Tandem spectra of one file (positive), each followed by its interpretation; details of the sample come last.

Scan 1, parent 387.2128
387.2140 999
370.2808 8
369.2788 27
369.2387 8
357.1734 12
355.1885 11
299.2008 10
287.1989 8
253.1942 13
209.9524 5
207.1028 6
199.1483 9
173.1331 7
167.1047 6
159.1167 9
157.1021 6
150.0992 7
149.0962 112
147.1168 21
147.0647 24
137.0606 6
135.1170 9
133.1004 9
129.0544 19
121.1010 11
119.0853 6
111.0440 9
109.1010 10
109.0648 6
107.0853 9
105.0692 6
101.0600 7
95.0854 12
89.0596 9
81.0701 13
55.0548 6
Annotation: Low-mass fragments fit 173.1331 C13H17+, 159.1167 C12H15+, 157.1021 C12H13+, 147.1168 C11H15+, 135.1170 C10H15+, 121.1010 C9H13+, 119.0853 C9H11+, 109.1010 C8H13+, 107.0853 C8H11+, 95.0854 C7H11+, 89.0596 C4H9O2+, 81.0701 C6H9+, 55.0548 C4H7+. Formula candidates: C18H31N2O7+ (score 0.14, explains 80%). Retention 4.9 min.

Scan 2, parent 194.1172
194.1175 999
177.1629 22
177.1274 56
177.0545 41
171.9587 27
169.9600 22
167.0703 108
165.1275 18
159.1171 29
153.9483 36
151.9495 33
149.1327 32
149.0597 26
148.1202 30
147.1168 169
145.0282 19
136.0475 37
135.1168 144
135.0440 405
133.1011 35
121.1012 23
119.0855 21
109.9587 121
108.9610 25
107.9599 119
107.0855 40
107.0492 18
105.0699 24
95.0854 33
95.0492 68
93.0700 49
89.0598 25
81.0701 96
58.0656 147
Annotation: C11H16NO2+; most likely C11H15NO2 as [M+H]+. No structure assigned. Estimated probability 0.85. Retention 5.0 min.
Peak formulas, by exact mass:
58.0656 C3H8N+
81.0701 C6H9+
93.0700 C7H9+
95.0492 C6H7O+ (loss of C5H9NO)
95.0854 C7H11+ (loss of C4H5NO2)
105.0699 C8H9+ (loss of C3H7NO2)
107.0492 C7H7O+ (loss of C4H9NO)
107.0855 C8H11+ (loss of C3H5NO2)
119.0855 C9H11+ (loss of C2H5NO2)
121.1012 C9H13+ (loss of C2H3NO2)
133.1011 C10H13+ (loss of CH3NO2)
135.0440 C8H7O2+ (loss of C3H9N)
135.1168 C10H15+ (loss of CHNO2)
149.0597 C9H9O2+ (loss of C2H7N)
194.1175 C11H16NO2+ precursor
Candidates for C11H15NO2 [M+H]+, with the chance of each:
CNC(C)Cc1cccc(C(=O)O)c1 (in silico), p=0.05
1,3-Benzodioxolylbutanamine, CCC(N)Cc1ccc2c(c1)OCO2, p=0.04
1-isocyanato-3-methyl-2-oxatricyclo[3.3.1.13,7]decane, CC12CC3CC(C1)CC(N=C=O)(C3)O2, p=0.03
other, p=0.88

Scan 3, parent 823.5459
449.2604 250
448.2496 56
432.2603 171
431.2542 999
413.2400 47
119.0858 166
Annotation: Tentative composition C48H80KO8+. This ion alone may not settle the call. Estimated probability 0.90. Retention 5.0 min.
Peak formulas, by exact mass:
119.0858 C9H11+
431.2542 C24H40KO4+
449.2604 C31H38K+

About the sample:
Species: Rattus norvegicus
Mass spectrometer: Q Exactive
Run details: material: feces
Study: ONR RatStudy
Tags: Sleep Deprivation
